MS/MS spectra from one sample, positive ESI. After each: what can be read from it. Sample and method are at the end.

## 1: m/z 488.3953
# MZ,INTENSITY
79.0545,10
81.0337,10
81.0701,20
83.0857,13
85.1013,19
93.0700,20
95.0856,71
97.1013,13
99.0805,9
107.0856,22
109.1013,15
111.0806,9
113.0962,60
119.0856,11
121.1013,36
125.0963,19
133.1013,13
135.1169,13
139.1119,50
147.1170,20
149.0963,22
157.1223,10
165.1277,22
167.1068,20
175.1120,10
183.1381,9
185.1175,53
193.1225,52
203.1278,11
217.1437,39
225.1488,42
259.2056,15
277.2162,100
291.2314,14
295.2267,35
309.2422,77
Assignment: Ion formula probably C27H54NO6+. This ion alone may not settle the call. Eluted at 11.4 min.
Annotated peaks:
259.2056: C18H27O+
225.1488: C13H21O3+
217.1437: C11H21O4+
203.1278: C10H19O4+
193.1225: C12H17O2+
185.1175: C10H17O3+
183.1381: C11H19O2+
175.1120: C12H15O+
167.1068: C10H15O2+
165.1277: C11H17O+
157.1223: C9H17O2+
149.0963: C10H13O+
147.1170: C11H15+
139.1119: C9H15O+
135.1169: C10H15+
133.1013: C10H13+
125.0963: C8H13O+
121.1013: C9H13+
119.0856: C9H11+
113.0962: C7H13O+
111.0806: C7H11O+
109.1013: C8H13+
107.0856: C8H11+
99.0805: C6H11O+
97.1013: C7H13+
95.0856: C7H11+
93.0700: C7H9+
85.1013: C6H13+
83.0857: C6H11+
81.0701: C6H9+
81.0337: C5H5O+
79.0545: C6H7+

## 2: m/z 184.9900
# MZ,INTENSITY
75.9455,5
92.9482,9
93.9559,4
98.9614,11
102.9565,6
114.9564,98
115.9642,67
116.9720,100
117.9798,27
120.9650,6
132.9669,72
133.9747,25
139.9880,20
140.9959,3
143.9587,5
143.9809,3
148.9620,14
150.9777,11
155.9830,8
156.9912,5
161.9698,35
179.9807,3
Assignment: Reads as inorganic or metal-containing ion. Eluted at 11.7 min.

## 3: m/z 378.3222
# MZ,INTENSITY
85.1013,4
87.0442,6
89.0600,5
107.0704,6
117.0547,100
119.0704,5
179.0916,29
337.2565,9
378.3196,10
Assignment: [M+NH4]+ of C20H40O5; a weak lead is methyl 2-[2-(2-tridecoxyethoxy)ethoxy]acetate, CCCCCCCCCCCCCOCCOCCOCC(=O)OC or something close to it. Eluted at 11.4 min.
Annotated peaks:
378.3196: precursor
179.0916: C7H15O5+
119.0704: C5H11O3+
117.0547: C5H9O3+
107.0704: C4H11O3+
87.0442: C4H7O2+
Chance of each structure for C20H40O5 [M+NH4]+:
methyl 2-[2-(2-tridecoxyethoxy)ethoxy]acetate, CCCCCCCCCCCCCOCCOCCOCC(=O)OC, p=0.54
other, p=0.46

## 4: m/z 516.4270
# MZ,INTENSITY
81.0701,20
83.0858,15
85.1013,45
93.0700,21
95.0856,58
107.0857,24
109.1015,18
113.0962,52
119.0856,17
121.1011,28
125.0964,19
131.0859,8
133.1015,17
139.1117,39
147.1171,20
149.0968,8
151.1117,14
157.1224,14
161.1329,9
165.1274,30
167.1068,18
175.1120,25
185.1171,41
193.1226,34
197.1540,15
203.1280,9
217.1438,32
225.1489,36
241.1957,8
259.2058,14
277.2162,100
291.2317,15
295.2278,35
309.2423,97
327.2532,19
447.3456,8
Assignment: Ion formula probably C29H58NO6+. This ion alone may not settle the call. Eluted at 11.8 min.
Annotated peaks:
327.2532: C19H35O4+
277.2162: C18H29O2+
259.2058: C18H27O+
241.1957: C18H25+
225.1489: C13H21O3+
217.1438: C11H21O4+
203.1280: C10H19O4+
197.1540: C12H21O2+
193.1226: C12H17O2+
185.1171: C10H17O3+
175.1120: C12H15O+
167.1068: C10H15O2+
165.1274: C11H17O+
161.1329: C12H17+
157.1224: C9H17O2+
151.1117: C10H15O+
149.0968: C10H13O+
147.1171: C11H15+
139.1117: C9H15O+
133.1015: C10H13+
131.0859: C10H11+
125.0964: C8H13O+
121.1011: C9H13+
119.0856: C9H11+
113.0962: C7H13O+
109.1015: C8H13+
107.0857: C8H11+
95.0856: C7H11+
93.0700: C7H9+
85.1013: C6H13+
83.0858: C6H11+
81.0701: C6H9+

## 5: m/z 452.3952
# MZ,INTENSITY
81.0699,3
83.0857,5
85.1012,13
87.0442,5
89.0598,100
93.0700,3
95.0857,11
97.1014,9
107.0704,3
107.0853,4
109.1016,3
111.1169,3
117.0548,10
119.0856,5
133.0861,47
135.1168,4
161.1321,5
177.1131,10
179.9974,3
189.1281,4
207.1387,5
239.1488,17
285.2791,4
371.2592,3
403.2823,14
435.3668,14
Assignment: [M+NH4]+ of C24H50O6; a weak lead is CCCCCCCCCCCCCCOCCOCCOCCOCCOCCO or something close to it. Class: Organooxygen compounds. Eluted at 11.4 min.
Annotated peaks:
239.1488: C10H23O6+
207.1387: C13H19O2+
189.1281: C13H17O+
161.1321: C12H17+
119.0856: C9H11+
117.0548: C5H9O3+
97.1014: C7H13+
95.0857: C7H11+
87.0442: C4H7O2+
85.1012: C6H13+
83.0857: C6H11+
Chance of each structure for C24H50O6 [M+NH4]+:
CCCCCCCCCCCCCCOCCOCCOCCOCCOCCO, p=0.22
other, p=0.78

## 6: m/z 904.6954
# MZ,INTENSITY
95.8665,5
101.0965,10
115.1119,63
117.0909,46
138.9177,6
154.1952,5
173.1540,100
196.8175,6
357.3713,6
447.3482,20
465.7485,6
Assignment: Ion formula probably C46H98NO15+. Eluted at 11.7 min.
Annotated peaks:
447.3482: C28H47O4+
173.1540: C10H21O2+
117.0909: C6H13O2+
115.1119: C7H15O+
101.0965: C6H13O+
Chance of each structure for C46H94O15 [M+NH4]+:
CCCCOCC(C)OCC(C)OCC(C)OCC(C)OCC(C)OCC(C)OCC(C)OCC(C)OCC(C)OCC(C)OCC(C)OCC(C)OCC(C)OCC(C)O, p=0.43
CCCCOC(C)COC(C)COC(C)COC(C)COC(C)COC(C)COC(C)COC(C)COC(C)COC(C)COC(C)COC(C)COC(C)COC(C)CO, p=0.09
other, p=0.48

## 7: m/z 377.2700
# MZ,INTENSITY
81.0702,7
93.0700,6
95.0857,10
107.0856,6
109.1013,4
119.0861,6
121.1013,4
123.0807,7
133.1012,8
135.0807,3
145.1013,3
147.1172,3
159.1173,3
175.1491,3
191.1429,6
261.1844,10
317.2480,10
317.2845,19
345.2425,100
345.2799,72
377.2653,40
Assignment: Composition C23H37O4+; not identified further. This scan alone may not settle the call. Eluted at 11.4 min.
Annotated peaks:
377.2653: precursor
345.2425: C22H33O3+
317.2480: C21H33O2+
261.1844: C17H25O2+
191.1429: C13H19O+
133.1012: C10H13+
123.0807: C8H11O+
119.0861: C9H11+
107.0856: C8H11+
95.0857: C7H11+
93.0700: C7H9+
81.0702: C6H9+

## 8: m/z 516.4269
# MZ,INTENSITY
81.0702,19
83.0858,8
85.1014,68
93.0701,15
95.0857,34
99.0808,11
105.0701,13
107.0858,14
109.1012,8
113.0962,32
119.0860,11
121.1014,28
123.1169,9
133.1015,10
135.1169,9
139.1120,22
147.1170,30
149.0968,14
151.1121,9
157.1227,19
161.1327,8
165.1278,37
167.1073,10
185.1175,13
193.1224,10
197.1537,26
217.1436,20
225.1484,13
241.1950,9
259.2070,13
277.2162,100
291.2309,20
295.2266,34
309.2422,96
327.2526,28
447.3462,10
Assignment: Ion formula probably C29H58NO6+. This ion alone may not settle the call. Eluted at 11.7 min.
Annotated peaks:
327.2526: C19H35O4+
277.2162: C18H29O2+
241.1950: C18H25+
225.1484: C13H21O3+
217.1436: C11H21O4+
197.1537: C12H21O2+
193.1224: C12H17O2+
185.1175: C10H17O3+
167.1073: C10H15O2+
165.1278: C11H17O+
161.1327: C12H17+
157.1227: C9H17O2+
151.1121: C10H15O+
149.0968: C10H13O+
147.1170: C11H15+
139.1120: C9H15O+
135.1169: C10H15+
133.1015: C10H13+
123.1169: C9H15+
121.1014: C9H13+
119.0860: C9H11+
113.0962: C7H13O+
109.1012: C8H13+
107.0858: C8H11+
105.0701: C8H9+
99.0808: C6H11O+
95.0857: C7H11+
93.0701: C7H9+
85.1014: C6H13+
83.0858: C6H11+
81.0702: C6H9+

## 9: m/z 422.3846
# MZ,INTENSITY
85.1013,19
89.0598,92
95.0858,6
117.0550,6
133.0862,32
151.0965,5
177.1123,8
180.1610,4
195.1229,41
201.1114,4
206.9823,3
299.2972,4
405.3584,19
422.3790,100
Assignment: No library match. Formula: undetermined. Neutral losses: NH3 to 405.3584. Low-mass fragments fit 151.0965 C6H15O4+, 133.0862 C6H13O3+, 117.0550 C5H9O3+, 95.0858 C7H11+, 89.0598 C4H9O2+, 85.1013 C6H13+. Eluted at 11.6 min.

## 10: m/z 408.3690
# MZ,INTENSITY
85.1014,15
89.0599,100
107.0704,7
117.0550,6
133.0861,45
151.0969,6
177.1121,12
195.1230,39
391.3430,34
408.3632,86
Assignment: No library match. Formula: undetermined. Neutral losses: NH3 to 391.3430. Low-mass fragments fit 151.0969 C6H15O4+, 133.0861 C6H13O3+, 117.0550 C5H9O3+, 107.0704 C4H11O3+, 89.0599 C4H9O2+, 85.1014 C6H13+. Eluted at 11.4 min.

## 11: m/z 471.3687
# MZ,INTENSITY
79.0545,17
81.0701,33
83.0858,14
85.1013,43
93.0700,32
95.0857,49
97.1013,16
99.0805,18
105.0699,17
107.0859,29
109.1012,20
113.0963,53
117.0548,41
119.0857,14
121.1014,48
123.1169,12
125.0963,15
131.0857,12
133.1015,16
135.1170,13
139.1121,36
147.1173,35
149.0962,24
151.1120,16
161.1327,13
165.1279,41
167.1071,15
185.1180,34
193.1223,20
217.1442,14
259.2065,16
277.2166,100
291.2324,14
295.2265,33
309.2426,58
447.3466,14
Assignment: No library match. Candidate ion formulas, none certain: C27H51O6+, score 0.87. The first would be C27H50O6 as [M+H]+. Under C27H51O6+: fragments: 309.2426 C19H33O3+, 295.2265 C18H31O3+, 259.2065 C18H27O+, 217.1442 C11H21O4+, 193.1223 C12H17O2+, 185.1180 C10H17O3+, 167.1071 C10H15O2+, 165.1279 C11H17O+, 161.1327 C12H17+, 151.1120 C10H15O+, 149.0962 C10H13O+, 147.1173 C11H15+, 139.1121 C9H15O+, 135.1170 C10H15+, 133.1015 C10H13+, 131.0857 C10H11+, 125.0963 C8H13O+, 123.1169 C9H15+, 121.1014 C9H13+, 119.0857 C9H11+, 117.0548 C5H9O3+, 113.0963 C7H13O+, 109.1012 C8H13+, 107.0859 C8H11+, 105.0699 C8H9+, 99.0805 C6H11O+, 97.1013 C7H13+, 95.0857 C7H11+, 93.0700 C7H9+, 85.1013 C6H13+, 83.0858 C6H11+, 81.0701 C6H9+, 79.0545 C6H7+. Eluted at 11.4 min.

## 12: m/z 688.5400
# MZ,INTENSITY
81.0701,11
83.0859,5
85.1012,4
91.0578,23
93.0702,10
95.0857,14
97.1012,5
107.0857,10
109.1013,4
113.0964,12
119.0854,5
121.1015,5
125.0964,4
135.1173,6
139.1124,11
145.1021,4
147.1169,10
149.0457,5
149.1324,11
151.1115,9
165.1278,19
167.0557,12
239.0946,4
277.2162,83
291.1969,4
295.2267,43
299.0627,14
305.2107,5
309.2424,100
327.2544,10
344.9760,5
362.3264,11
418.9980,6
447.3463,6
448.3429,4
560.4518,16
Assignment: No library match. Formula: undetermined. Low-mass fragments fit 165.1278 C11H17O+, 151.1115 C10H15O+, 149.1324 C11H17+, 147.1169 C11H15+, 135.1173 C10H15+, 121.1015 C9H13+, 119.0854 C9H11+, 113.0964 C7H13O+, 107.0857 C8H11+, 97.1012 C7H13+, 95.0857 C7H11+, 93.0702 C7H9+, 81.0701 C6H9+. Eluted at 11.6 min.

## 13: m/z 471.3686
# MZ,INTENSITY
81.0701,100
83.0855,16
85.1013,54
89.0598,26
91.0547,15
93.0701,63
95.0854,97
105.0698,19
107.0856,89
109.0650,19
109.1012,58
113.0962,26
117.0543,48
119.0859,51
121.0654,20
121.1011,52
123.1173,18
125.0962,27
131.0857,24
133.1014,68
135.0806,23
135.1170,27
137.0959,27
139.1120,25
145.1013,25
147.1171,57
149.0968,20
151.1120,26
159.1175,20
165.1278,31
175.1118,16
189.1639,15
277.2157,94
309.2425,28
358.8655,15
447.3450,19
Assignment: Ion formula probably C27H51O6+. Eluted at 11.3 min.
Annotated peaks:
309.2425: C19H33O3+
189.1639: C14H21+
175.1118: C12H15O+
165.1278: C11H17O+
159.1175: C12H15+
151.1120: C10H15O+
149.0968: C10H13O+
147.1171: C11H15+
145.1013: C11H13+
139.1120: C9H15O+
137.0959: C9H13O+
135.1170: C10H15+
135.0806: C9H11O+
133.1014: C10H13+
131.0857: C10H11+
125.0962: C8H13O+
123.1173: C9H15+
121.1011: C9H13+
121.0654: C8H9O+
119.0859: C9H11+
117.0543: C5H9O3+
113.0962: C7H13O+
109.1012: C8H13+
109.0650: C7H9O+
107.0856: C8H11+
105.0698: C8H9+
95.0854: C7H11+
93.0701: C7H9+
91.0547: C7H7+
85.1013: C6H13+
83.0855: C6H11+
81.0701: C6H9+

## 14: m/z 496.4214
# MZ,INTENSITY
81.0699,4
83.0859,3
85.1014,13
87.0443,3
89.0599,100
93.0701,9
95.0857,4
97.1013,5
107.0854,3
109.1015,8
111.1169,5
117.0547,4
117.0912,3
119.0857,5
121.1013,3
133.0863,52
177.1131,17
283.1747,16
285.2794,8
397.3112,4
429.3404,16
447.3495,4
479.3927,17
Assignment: [M+NH4]+ of C26H54O7; a weak lead is 3,6,9,12,15,18-Hexaoxadotriacontan-1-ol, CCCCCCCCCCCCCCOCCOCCOCCOCCOCCOCCO or something close to it. Class: Organooxygen compounds. Eluted at 11.4 min.
Annotated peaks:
283.1747: C12H27O7+
119.0857: C9H11+
111.1169: C8H15+
109.1015: C8H13+
97.1013: C7H13+
93.0701: C7H9+
85.1014: C6H13+
Chance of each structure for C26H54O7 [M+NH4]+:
3,6,9,12,15,18-Hexaoxadotriacontan-1-ol, CCCCCCCCCCCCCCOCCOCCOCCOCCOCCOCCO, p=0.57
other, p=0.43

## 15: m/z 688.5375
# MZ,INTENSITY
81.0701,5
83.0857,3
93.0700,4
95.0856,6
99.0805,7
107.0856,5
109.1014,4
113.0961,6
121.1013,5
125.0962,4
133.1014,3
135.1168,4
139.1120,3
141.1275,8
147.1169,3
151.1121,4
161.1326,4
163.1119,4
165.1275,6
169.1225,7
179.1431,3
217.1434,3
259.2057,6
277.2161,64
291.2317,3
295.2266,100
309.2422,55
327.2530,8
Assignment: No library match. Candidate ion formulas, none certain: C38H74NO9+, score 0.75. The first would be C38H73NO9 as [M+H]+. Under C38H74NO9+: main product ions: 327.2530 C19H35O4+, 309.2422 C19H33O3+, 295.2266 C18H31O3+, 277.2161 C18H29O2+, 259.2057 C18H27O+, 169.1225 C10H17O2+, 165.1275 C11H17O+, 163.1119 C11H15O+, 151.1121 C10H15O+, 141.1275 C9H17O+, 135.1168 C10H15+, 121.1013 C9H13+, 113.0961 C7H13O+, 109.1014 C8H13+, 107.0856 C8H11+, 99.0805 C6H11O+, 95.0856 C7H11+, 93.0700 C7H9+, 81.0701 C6H9+. Eluted at 11.4 min.

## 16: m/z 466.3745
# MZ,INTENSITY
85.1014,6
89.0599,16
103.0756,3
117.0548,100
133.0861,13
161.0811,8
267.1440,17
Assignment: [M+NH4]+ of C24H48O7; a weak lead is CCCCCCCCCCCCCOCCOCCOCCOCCOCC(=O)OC or something close to it. Class: Carboxylic acids and derivatives. Eluted at 11.3 min.
Annotated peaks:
267.1440: C11H23O7+
161.0811: C7H13O4+
117.0548: C5H9O3+
85.1014: C6H13+
Chance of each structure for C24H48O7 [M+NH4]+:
CCCCCCCCCCCCCOCCOCCOCCOCCOCC(=O)OC, p=0.62
other, p=0.38

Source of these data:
Source given for the study: environmental samples
Mass spectrometer: Q Exactive
Sample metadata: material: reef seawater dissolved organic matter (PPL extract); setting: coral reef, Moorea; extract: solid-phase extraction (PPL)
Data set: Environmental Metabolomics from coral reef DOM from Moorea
